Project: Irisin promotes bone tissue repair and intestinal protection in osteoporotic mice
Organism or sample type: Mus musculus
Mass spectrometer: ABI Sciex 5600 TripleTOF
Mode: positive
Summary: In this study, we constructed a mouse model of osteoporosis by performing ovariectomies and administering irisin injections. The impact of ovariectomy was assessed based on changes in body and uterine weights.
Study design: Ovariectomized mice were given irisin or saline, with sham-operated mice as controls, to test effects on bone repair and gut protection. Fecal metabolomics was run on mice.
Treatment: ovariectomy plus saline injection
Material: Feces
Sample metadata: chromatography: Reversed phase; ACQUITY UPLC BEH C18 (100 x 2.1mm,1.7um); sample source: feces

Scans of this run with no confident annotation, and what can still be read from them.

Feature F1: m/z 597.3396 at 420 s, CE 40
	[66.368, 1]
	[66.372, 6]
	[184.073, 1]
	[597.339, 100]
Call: Ion formula C30H54KO9+; adduct and structure open. Another ion of the same compound would help confirm this.

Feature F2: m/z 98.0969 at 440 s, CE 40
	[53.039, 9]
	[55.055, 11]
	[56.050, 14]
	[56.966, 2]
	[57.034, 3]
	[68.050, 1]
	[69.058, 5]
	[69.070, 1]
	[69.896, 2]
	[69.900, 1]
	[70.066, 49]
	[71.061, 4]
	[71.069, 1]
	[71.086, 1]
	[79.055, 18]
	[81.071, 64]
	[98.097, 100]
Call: C6H12N+; most likely C6H11N as [M+H]+. No structure assigned. Estimated probability 0.73.
Annotated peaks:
- 98.097: C6H12N+ (precursor)
- 81.071: C6H9+ (NH3 lost)
- 70.066: C4H8N+ (C2H4 lost)
- 56.050: C3H6N+ (C3H6 lost)
- 55.055: C4H7+ (C2H5N lost)
- 53.039: C4H5+ (C2H7N lost)

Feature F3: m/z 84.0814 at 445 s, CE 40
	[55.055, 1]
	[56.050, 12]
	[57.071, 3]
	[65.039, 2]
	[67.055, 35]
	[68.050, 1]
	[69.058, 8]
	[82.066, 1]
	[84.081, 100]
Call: C5H10N+; most likely C5H9N as [M+H]+. No structure assigned. Estimated probability 0.82.
Annotated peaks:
- 84.081: C5H10N+ (precursor)
- 68.050: C4H6N+ (CH4 lost)
- 67.055: C5H7+ (NH3 lost)
- 57.071: C4H9+ (HCN lost)
- 56.050: C3H6N+ (C2H4 lost)

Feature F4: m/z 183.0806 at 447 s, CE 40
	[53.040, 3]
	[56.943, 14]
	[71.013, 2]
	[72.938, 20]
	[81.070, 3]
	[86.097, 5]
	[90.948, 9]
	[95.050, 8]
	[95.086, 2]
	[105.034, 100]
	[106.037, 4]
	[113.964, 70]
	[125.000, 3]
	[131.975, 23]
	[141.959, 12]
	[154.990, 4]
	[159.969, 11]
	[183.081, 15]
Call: Benzophenone, O=C(c1ccccc1)c1ccccc1; C13H10O, [M+H]+. No standard was run. Much of the strong signal is not assigned to this ion. The spectrum may be mixed.

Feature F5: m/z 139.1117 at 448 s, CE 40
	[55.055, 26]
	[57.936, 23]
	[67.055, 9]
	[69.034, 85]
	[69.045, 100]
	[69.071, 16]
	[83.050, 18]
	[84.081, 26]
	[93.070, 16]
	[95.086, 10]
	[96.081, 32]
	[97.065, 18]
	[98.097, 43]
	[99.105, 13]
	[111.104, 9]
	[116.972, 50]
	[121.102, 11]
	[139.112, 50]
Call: By mass alone: 121.102 C9H13+, 98.097 C6H12N+, 97.065 C6H9O+, 96.081 C6H10N+, 95.086 C7H11+, 93.070 C7H9+, 84.081 C5H10N+, 83.050 C5H7O+, 69.071 C5H9+, 69.045 C3H5N2+, 69.034 C4H5O+, 67.055 C5H7+, 55.055 C4H7+. Often a marker: 84.081 (lysine or pipecolate immonium); isomers are possible. The spectrum may be mixed.

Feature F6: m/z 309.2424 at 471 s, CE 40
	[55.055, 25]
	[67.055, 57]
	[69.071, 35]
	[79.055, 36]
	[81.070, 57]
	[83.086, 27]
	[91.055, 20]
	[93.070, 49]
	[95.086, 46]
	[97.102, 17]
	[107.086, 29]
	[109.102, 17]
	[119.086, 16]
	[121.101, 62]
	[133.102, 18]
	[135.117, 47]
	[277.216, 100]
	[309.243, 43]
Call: Ion formula C19H33O3+; adduct and structure open. Likely class: Fatty Acyls. Estimated probability 1.00.
Annotated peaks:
- 309.243: C19H33O3+ (precursor)
- 135.117: C10H15+
- 133.102: C10H13+
- 121.101: C9H13+
- 119.086: C9H11+
- 109.102: C8H13+
- 107.086: C8H11+
- 97.102: C7H13+
- 95.086: C7H11+
- 93.070: C7H9+
- 91.055: C7H7+
- 83.086: C6H11+
- 81.070: C6H9+
- 79.055: C6H7+
- 69.071: C5H9+
- 67.055: C5H7+
- 55.055: C4H7+

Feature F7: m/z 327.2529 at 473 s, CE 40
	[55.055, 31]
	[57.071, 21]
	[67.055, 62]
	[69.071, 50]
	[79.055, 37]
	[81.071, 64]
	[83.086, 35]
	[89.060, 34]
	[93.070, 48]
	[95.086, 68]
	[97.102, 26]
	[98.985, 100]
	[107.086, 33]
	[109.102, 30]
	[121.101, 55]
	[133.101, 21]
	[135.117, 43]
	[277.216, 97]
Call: C19H35O4+; most likely C19H34O4 as [M+H]+. No structure assigned. Estimated probability 0.83.
Annotated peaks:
- 135.117: C10H15+
- 133.101: C10H13+
- 121.101: C9H13+
- 109.102: C8H13+
- 107.086: C8H11+
- 97.102: C7H13+
- 95.086: C7H11+
- 93.070: C7H9+
- 83.086: C6H11+
- 81.071: C6H9+
- 79.055: C6H7+
- 69.071: C5H9+
- 67.055: C5H7+
- 57.071: C4H9+
- 55.055: C4H7+

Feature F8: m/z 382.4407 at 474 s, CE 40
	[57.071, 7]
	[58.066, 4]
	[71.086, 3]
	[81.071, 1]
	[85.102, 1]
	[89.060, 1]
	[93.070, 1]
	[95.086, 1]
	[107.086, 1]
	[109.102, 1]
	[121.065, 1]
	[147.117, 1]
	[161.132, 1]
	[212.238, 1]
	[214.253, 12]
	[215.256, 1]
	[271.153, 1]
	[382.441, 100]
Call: Ion formula C26H56N+; adduct and structure open. Likely class: Organonitrogen compounds. Estimated probability 1.00.
Annotated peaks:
- 382.441: C26H56N+ (precursor)
- 212.238: C14H30N+
- 85.102: C6H13+
- 71.086: C5H11+
- 58.066: C3H8N+
- 57.071: C4H9+

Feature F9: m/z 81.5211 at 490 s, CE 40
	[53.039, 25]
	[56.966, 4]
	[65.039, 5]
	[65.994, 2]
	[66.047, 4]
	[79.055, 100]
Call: No confident match or formula. The spectrum may be mixed.

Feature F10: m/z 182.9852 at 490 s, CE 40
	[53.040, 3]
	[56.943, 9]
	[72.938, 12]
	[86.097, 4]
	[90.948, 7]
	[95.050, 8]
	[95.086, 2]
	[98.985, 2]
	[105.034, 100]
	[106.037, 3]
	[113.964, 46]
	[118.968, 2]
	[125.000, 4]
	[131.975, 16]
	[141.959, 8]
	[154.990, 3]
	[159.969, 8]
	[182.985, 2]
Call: Likely inorganic or metal-containing ion. Estimated probability 0.80.

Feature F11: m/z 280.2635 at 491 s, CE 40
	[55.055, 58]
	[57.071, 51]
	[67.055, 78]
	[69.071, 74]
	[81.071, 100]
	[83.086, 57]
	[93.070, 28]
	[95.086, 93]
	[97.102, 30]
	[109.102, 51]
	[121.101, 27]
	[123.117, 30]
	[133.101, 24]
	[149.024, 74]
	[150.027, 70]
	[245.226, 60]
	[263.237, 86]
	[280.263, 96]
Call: A weak lead: FA 18:2 amide, C18H33NO, [M+H]+. Estimated probability 0.66.
Annotated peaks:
- 280.263: C18H34NO+ (precursor)
- 133.101: C10H13+
- 123.117: C9H15+
- 121.101: C9H13+
- 109.102: C8H13+
- 97.102: C7H13+
- 95.086: C7H11+
- 93.070: C7H9+
- 83.086: C6H11+
- 81.071: C6H9+
- 69.071: C5H9+
- 67.055: C5H7+
- 57.071: C4H9+
- 55.055: C4H7+

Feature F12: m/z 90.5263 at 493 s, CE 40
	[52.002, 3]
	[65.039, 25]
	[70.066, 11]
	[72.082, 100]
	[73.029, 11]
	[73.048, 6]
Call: No annotation. The spectrum may be mixed.

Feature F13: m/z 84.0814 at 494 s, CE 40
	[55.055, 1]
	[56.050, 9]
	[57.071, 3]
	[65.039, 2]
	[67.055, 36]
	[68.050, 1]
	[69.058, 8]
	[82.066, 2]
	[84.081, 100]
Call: C5H10N+; most likely C5H9N as [M+H]+. No structure assigned. Estimated probability 0.82.
Annotated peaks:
- 84.081: C5H10N+ (precursor)
- 67.055: C5H7+ (NH3 lost)
- 57.071: C4H9+ (HCN lost)
- 56.050: C3H6N+ (C2H4 lost)

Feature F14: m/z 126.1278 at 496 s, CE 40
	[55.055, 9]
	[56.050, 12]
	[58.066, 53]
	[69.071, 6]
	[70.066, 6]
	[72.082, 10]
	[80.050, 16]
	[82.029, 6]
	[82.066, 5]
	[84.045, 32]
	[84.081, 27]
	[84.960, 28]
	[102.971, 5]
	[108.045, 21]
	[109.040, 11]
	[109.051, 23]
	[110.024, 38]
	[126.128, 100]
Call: Ion formula C8H16N+; adduct and structure open.

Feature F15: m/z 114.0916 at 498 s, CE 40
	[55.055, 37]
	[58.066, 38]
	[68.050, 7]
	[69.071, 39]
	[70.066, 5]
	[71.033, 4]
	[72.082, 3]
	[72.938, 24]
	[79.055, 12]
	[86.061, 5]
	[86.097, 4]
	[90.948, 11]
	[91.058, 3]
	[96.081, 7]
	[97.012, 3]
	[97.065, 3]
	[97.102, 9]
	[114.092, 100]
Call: [M+H]+ of C6H11NO, probably Caprolactam, OC1=NCCCCC1. Estimated probability 0.74. The spectrum may be mixed.
Possible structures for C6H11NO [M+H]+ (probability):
- 74% Caprolactam, OC1=NCCCCC1
- 26% not listed
Annotated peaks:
- 114.092: C6H12NO+ (precursor)
- 97.065: C6H9O+ (NH3 lost)
- 96.081: C6H10N+ (H2O lost)
- 86.097: C5H12N+ (CO lost)
- 86.061: C4H8NO+ (C2H4 lost)
- 79.055: C6H7+ (H2O + NH3 lost)
- 72.082: C4H10N+ (C2H2O lost)
- 70.066: C4H8N+ (C2H4O lost)
- 69.071: C5H9+ (CH3NO lost)
- 68.050: C4H6N+ (C2H6O lost)
- 58.066: C3H8N+ (C3H4O lost)
- 55.055: C4H7+ (C2H5NO lost)

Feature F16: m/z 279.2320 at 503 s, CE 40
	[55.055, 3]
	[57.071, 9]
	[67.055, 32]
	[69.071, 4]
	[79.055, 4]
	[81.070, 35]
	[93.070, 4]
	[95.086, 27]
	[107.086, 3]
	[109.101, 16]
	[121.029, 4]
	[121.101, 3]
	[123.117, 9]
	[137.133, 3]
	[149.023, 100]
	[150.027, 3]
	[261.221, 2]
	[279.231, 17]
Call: Ion formula C18H31O2+; adduct and structure open. Likely class: Fatty Acyls. Estimated probability 1.00.
Annotated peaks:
- 279.231: C18H31O2+ (precursor)
- 123.117: C9H15+
- 109.101: C8H13+
- 95.086: C7H11+
- 93.070: C7H9+
- 81.070: C6H9+
- 79.055: C6H7+
- 67.055: C5H7+
- 57.071: C4H9+

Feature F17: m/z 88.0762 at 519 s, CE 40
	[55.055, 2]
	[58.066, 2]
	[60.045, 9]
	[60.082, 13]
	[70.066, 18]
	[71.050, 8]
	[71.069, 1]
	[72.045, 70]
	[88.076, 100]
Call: C4H10NO+; most likely C4H9NO as [M+H]+. No structure assigned. Estimated probability 0.87. The spectrum may be mixed.
Possible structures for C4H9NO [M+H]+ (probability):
- 32% Dimethylacetamide, CC(=O)N(C)C
- 13% Isobutyramide, CC(C)C(N)=O
- 7% Butyramide, CCCC(N)=O
- 6% 2-methylazetidin-2-ol, CC1(O)CCN1
- 4% 2-amino-2-methylcyclopropan-1-ol, CC1(N)CC1O
- 38% not listed
Annotated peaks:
- 88.076: C4H10NO+ (precursor)
- 72.045: C3H6NO+ (CH4 lost)
- 71.050: C4H7O+ (NH3 lost)
- 70.066: C4H8N+ (H2O lost)
- 60.082: C3H10N+ (CO lost)
- 60.045: C2H6NO+ (C2H4 lost)

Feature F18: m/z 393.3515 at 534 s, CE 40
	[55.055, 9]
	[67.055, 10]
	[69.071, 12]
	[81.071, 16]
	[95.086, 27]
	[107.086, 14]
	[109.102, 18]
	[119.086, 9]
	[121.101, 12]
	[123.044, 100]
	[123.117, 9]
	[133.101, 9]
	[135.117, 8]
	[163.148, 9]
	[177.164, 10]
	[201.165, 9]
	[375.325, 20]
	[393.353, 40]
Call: Ion formula C29H45+; adduct and structure open. Another ion of the same compound would help confirm this.

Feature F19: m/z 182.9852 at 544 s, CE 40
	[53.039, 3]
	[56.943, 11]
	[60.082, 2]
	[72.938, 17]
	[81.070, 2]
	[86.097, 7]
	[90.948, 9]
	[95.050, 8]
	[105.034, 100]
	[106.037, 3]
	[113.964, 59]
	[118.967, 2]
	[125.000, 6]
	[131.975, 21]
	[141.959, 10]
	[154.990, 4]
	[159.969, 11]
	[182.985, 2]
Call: Likely inorganic or metal-containing ion. Estimated probability 0.80.

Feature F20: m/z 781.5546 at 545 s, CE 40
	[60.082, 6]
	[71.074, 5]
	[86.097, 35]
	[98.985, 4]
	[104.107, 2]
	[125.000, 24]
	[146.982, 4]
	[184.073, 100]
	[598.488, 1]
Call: Ion formula C42H80NNaO8P+; adduct and structure open. Likely class: Glycerophospholipids. What was isolated is the M+1 isotope of that ion. Estimated probability 0.94.

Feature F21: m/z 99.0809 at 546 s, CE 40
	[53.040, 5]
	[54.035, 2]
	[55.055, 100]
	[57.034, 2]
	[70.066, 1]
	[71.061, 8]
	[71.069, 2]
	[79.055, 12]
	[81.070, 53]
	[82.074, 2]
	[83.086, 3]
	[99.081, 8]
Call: C6H11O+; most likely C6H10O as [M+H]+. No structure assigned. Estimated probability 0.73. The spectrum may be mixed.
Possible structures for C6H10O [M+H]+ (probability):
- 41% Mesityl oxide, CC(=O)C=C(C)C
- 5% 2-Methyl-2-pentenal, CCC=C(C)C=O
- 3% 4-Methyl-2-pentenal, CC(C)C=CC=O
- 51% not listed
Annotated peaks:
- 99.081: C6H11O+ (precursor)
- 81.070: C6H9+ (H2O lost)
- 55.055: C4H7+ (C2H4O lost)
- 53.040: C4H5+ (C2H6O lost)

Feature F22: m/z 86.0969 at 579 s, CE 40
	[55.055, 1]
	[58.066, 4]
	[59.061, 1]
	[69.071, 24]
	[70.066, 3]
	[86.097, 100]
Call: C5H12N+; most likely C5H11N as [M+H]+. No structure assigned. Estimated probability 0.85.
Possible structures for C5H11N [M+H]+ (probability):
- 38% Piperidine, C1CCNCC1
- 10% 3-methylbutan-1-imine, CC(C)CC=N
- 4% 2-methylbutan-1-imine, CCC(C)C=N
- 48% not listed
Annotated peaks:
- 86.097: C5H12N+ (precursor)
- 70.066: C4H8N+ (CH4 lost)
- 69.071: C5H9+ (NH3 lost)
- 58.066: C3H8N+ (C2H4 lost)
- 55.055: C4H7+ (CH5N lost)

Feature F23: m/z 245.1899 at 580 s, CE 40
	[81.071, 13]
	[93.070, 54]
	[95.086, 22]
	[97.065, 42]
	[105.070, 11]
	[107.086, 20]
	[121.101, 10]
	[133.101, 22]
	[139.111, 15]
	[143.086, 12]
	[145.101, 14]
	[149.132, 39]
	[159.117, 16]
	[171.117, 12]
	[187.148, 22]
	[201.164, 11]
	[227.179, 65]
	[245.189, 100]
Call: By mass alone: 171.117 C13H15+, 159.117 C12H15+, 149.132 C11H17+, 145.101 C11H13+, 143.086 C11H11+, 133.101 C10H13+, 121.101 C9H13+, 107.086 C8H11+, 105.070 C8H9+, 97.065 C6H9O+, 95.086 C7H11+, 93.070 C7H9+, 81.071 C6H9+.

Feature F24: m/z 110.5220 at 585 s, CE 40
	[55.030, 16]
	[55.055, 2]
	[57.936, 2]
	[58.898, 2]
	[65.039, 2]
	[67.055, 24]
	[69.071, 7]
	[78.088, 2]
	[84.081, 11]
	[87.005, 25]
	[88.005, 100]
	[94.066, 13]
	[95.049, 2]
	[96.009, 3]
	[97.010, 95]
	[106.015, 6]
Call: Unknown. The spectrum may be mixed.

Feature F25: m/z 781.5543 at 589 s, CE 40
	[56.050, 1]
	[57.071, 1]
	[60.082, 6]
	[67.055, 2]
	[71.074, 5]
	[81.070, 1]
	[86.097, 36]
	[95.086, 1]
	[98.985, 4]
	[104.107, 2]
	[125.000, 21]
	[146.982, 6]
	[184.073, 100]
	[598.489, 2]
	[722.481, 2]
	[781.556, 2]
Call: Ion formula C42H80NNaO8P+; adduct and structure open. Likely class: Glycerophospholipids. What was isolated is the M+1 isotope of that ion. Estimated probability 0.94.
